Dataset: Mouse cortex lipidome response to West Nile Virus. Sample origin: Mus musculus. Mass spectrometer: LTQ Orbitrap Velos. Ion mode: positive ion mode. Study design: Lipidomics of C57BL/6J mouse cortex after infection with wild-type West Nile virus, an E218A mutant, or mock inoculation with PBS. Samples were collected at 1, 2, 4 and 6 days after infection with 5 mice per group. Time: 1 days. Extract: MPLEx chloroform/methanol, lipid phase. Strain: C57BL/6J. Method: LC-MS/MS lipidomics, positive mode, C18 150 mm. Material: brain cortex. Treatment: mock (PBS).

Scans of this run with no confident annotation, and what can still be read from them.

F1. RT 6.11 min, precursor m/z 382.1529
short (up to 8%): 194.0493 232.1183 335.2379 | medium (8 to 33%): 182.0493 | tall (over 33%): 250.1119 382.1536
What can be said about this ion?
Likely CSc1nc(NCC=C(C)C)c2ncn(C3OC(CO)C(O)C3O)c2n1 (C16H23N5O4S, [M+H]+). Class: Purine nucleosides. Estimated probability 0.73.
Chance of each structure for C16H23N5O4S [M+H]+: 0.73 CSc1nc(NCC=C(C)C)c2ncn(C3OC(CO)C(O)C3O)c2n1; 0.27 something else
Fragment ions: 182.0493 = C6H8N5S+; 194.0493 = C7H8N5S+; 250.1119 = C11H16N5S+ from *n1cnc2c(NCC=C(C)C)nc(SC)nc21; 382.1536 = C16H24N5O4S+ (precursor)

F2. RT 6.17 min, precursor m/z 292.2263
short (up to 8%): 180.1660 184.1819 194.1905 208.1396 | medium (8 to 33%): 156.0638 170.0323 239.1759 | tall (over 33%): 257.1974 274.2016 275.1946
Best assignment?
Tentative composition C18H30NO2+. Much of the strong signal is not assigned to this ion.

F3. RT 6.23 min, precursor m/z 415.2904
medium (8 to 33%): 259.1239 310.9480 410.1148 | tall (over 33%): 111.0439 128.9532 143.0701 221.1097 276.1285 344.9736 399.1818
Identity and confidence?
Fragments with one fitting formula: 143.0701 C7H11O3+, 111.0439 C6H7O2+. No confident formula. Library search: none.

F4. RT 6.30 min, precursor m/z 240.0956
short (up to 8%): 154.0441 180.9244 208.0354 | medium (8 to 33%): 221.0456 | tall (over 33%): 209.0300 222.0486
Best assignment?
Tentative composition C13H17ClNO+. What was isolated is the M+2 isotope of that ion.

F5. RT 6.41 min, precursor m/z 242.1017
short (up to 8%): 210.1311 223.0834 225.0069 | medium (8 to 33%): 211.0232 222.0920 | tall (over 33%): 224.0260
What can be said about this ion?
Tentative composition C11H16NO5+. This scan alone may not settle the call. Much of the strong signal is not assigned to this ion.

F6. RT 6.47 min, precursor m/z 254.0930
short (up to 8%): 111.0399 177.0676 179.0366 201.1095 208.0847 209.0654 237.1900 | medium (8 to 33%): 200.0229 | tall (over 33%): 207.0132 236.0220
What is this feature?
Ion formula C13H17ClNO2+; adduct and structure open. This scan alone may not settle the call. Much of the strong signal is not assigned to this ion.

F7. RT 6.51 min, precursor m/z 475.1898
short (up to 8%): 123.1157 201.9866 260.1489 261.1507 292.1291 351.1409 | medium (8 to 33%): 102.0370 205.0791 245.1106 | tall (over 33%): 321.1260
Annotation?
[2M+H]+ of C13H16ClNO; best candidate, uncertain: Ketamine, CNC1(c2ccccc2Cl)CCCCC1=O. This ion alone may not settle the call. Estimated probability 0.64.

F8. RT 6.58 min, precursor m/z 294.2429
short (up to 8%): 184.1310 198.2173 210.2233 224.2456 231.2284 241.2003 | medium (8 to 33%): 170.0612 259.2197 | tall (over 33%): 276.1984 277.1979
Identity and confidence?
Tentative composition C18H32NO2+. This scan alone may not settle the call. Much of the strong signal is not assigned to this ion.

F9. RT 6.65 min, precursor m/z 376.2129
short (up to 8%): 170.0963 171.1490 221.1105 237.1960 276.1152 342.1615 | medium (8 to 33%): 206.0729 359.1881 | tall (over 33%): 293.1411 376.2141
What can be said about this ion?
Likely formula C21H30ClN3O ([M+H]+, ion C21H31ClN3O+). Estimated probability 0.78.
Fragment ions: 170.0963 = C12H12N+; 171.1490 = C9H19N2O+; 206.0729 = C12H13ClN+; 237.1960 = C14H25N2O+; 293.1411 = C16H22ClN2O+; 359.1881 = C21H28ClN2O+; 376.2141 = C21H31ClN3O+ (precursor)

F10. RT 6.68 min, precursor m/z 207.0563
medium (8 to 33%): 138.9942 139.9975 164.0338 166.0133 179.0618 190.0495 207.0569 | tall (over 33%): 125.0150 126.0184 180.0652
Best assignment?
Probably not a sample metabolite as such: calcium adduct ion, CaC6H16N2OCl+. Estimated probability 0.58.

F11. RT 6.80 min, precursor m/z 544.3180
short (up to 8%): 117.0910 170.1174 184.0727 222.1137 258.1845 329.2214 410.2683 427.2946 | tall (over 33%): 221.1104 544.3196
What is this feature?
Formula candidates: C30H46N3O4S+ (score 0.59, explains 89%). If right, neutral C30H45N3O4S, [M+H]+. Under C30H46N3O4S+: fragments: 427.2946 C26H39N2O3+, 410.2683 C26H36NO3+, 329.2214 C20H29N2O2+, 258.1845 C17H24NO+, 221.1104 C12H17N2S+, 170.1174 C9H16NO2+, 117.0910 C6H13O2+. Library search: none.

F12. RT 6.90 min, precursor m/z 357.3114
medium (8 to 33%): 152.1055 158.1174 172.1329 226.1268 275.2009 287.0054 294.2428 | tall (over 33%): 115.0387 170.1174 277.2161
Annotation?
Tentative composition C20H41N2O3+. This scan alone may not settle the call. Estimated probability 0.54.
Fragment ions: 115.0387 = C5H7O3+; 158.1174 = C8H16NO2+; 170.1174 = C9H16NO2+; 172.1329 = C9H18NO2+; 294.2428 = C18H32NO2+

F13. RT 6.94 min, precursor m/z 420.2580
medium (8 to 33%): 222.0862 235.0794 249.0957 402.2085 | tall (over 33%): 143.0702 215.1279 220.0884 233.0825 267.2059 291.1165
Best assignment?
Fragments with one fitting formula: 143.0702 C7H11O3+. No confident formula. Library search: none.

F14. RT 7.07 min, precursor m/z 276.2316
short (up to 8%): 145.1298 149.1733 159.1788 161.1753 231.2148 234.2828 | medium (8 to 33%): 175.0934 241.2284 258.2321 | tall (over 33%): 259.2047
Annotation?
Tentative composition C18H30NO+. Estimated probability 0.70.
Fragment ions: 259.2047 = C18H27O+

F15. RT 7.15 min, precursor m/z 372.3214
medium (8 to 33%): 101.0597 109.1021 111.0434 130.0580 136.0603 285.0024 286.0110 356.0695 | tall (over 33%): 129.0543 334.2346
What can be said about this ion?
Fragments with one fitting formula: 129.0543 C6H9O3+, 101.0597 C5H9O2+. No confident formula. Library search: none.

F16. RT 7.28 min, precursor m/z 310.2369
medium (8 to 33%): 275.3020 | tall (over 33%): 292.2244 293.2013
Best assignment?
Tentative composition C18H32NO3+.

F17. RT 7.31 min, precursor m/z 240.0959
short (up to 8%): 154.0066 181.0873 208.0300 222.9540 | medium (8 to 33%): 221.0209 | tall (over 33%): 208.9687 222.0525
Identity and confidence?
Tentative composition C13H17ClNO+. What was isolated is the M+2 isotope of that ion.

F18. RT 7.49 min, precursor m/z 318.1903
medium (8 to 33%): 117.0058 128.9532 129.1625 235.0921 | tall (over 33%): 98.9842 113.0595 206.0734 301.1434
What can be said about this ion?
Tentative composition C15H28NO6+. This scan alone may not settle the call.

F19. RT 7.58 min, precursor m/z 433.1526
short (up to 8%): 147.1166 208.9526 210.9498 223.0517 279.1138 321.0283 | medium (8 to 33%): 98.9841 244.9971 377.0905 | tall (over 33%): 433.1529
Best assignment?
Mass differences fit C4H8 to 377.0905. Fragments with one fitting formula: 147.1166 C11H15+. No confident formula. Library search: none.

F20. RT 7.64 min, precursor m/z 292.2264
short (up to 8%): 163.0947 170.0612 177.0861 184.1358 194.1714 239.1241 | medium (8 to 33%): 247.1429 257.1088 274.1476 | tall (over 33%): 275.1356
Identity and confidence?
Ion formula C18H30NO2+; adduct and structure open. This scan alone may not settle the call. Much of the strong signal is not assigned to this ion.

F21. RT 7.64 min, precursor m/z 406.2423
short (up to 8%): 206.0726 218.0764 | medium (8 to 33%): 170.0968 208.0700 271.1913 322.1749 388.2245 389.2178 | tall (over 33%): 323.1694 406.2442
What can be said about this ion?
Mass differences fit NH3 to 389.2178. Fragments with one fitting formula: 170.0968 C12H12N+. No confident formula. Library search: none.

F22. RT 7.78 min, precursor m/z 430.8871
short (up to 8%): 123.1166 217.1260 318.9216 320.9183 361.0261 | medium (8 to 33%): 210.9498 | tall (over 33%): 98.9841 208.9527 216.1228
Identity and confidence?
Reads as inorganic or metal-containing ion. Estimated probability 0.80.

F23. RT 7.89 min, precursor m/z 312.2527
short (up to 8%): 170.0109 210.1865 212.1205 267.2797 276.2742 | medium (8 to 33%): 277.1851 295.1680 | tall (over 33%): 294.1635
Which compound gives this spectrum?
Ion formula C18H34NO3+; adduct and structure open. This scan alone may not settle the call. Much of the strong signal is not assigned to this ion.

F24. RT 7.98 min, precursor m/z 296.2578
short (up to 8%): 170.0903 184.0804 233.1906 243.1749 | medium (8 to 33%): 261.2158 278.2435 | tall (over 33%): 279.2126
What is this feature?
Ion formula C18H34NO2+; adduct and structure open. This scan alone may not settle the call. Much of the strong signal is not assigned to this ion.

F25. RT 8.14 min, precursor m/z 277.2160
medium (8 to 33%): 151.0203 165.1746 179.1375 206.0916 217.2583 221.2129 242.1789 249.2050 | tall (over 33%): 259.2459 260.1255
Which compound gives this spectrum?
Tentative composition C18H29O2+. This scan alone may not settle the call. Much of the strong signal is not assigned to this ion.

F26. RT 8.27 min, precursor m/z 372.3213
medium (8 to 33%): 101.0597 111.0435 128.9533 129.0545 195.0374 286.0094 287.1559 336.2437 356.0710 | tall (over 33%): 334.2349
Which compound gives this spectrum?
Fragments with one fitting formula: 129.0545 C6H9O3+, 101.0597 C5H9O2+. No confident formula. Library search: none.

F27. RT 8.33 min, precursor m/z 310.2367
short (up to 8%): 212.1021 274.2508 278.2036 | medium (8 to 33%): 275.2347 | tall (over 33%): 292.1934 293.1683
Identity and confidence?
Tentative composition C18H32NO3+. This ion alone may not settle the call. Much of the strong signal is not assigned to this ion.

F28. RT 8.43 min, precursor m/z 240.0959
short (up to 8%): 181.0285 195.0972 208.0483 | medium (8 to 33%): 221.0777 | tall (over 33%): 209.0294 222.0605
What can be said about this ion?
Tentative composition C13H17ClNO+. What was isolated is the M+2 isotope of that ion.

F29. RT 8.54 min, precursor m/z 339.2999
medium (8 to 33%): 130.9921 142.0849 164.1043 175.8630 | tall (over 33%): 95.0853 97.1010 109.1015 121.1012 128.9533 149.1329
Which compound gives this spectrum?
Tentative composition C20H39N2O2+. This scan alone may not settle the call.

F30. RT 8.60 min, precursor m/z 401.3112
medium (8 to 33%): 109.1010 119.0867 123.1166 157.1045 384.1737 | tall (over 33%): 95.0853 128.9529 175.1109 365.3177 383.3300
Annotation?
Fragments with one fitting formula: 123.1166 C9H15+, 109.1010 C8H13+, 95.0853 C7H11+. No confident formula. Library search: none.

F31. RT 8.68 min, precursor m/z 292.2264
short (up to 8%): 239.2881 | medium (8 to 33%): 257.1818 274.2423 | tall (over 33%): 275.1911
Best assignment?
Ion formula C18H30NO2+; adduct and structure open. This scan alone may not settle the call. Much of the strong signal is not assigned to this ion.

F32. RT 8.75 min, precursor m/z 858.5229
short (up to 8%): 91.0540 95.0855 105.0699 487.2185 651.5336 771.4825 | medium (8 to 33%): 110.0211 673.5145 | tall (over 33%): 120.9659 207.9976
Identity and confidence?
Probably PS 40:6, C46H78NO10P, as [M+Na]+. This ion alone may not settle the call. Estimated probability 0.76.
Fragment ions: 91.0540 = C7H7+; 95.0855 = C7H11+; 110.0211 = C3H5NNaO2+; 207.9976 = C3H8NNaO6P+

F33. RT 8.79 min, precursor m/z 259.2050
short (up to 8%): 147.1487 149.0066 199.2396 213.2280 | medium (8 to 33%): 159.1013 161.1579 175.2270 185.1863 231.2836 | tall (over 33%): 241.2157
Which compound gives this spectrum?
Ion formula C18H27O+; adduct and structure open. This scan alone may not settle the call. Much of the strong signal is not assigned to this ion.

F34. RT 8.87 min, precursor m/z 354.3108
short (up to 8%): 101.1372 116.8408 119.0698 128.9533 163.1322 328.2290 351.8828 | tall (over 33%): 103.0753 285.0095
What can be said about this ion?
Reads as siloxane background ion. This scan alone may not settle the call. Estimated probability 0.93.
